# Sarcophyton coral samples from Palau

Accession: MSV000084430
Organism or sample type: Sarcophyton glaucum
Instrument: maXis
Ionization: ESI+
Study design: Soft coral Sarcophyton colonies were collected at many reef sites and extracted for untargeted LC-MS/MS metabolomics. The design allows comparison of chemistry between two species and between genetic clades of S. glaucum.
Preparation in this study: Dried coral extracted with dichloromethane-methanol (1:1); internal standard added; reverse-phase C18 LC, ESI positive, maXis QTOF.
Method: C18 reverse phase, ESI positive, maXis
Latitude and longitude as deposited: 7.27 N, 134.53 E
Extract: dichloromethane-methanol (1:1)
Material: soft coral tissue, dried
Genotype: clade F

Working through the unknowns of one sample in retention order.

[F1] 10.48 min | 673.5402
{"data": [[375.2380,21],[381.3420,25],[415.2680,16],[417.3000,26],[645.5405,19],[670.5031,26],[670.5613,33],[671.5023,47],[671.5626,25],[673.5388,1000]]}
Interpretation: Best ion formula, uncertain: C42H73O6+. A better scan would help confirm this.

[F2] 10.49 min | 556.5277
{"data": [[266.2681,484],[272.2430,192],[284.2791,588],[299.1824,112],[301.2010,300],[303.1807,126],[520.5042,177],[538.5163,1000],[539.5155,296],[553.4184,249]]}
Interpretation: Precursor loses H2O to 538.5163, 2 H2O to 520.5042.

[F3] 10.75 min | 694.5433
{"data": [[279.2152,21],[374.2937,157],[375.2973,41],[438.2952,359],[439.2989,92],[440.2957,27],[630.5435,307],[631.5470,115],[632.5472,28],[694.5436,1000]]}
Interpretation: Reads as inorganic or metal-containing ion. A better scan would help confirm this.

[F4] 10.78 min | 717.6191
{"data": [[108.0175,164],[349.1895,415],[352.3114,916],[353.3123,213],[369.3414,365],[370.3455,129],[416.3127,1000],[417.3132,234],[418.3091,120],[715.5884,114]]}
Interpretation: No confident match or formula.

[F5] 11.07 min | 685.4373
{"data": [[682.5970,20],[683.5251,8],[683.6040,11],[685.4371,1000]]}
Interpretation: Ion formula C42H63NaO4P+; adduct and structure open. This ion alone may not settle the call.

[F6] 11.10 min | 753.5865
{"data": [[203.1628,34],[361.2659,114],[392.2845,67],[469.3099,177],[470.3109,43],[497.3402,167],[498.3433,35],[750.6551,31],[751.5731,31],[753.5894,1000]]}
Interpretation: Unassigned.

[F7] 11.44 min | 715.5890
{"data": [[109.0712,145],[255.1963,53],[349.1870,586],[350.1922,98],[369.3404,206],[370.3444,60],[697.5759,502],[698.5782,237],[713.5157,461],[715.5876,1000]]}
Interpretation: Best ion formula, uncertain: C45H79O6+. A better scan would help confirm this.

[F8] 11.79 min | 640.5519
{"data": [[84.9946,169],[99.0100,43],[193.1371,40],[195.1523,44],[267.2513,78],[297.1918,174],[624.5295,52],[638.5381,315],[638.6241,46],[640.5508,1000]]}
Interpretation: Not annotated.
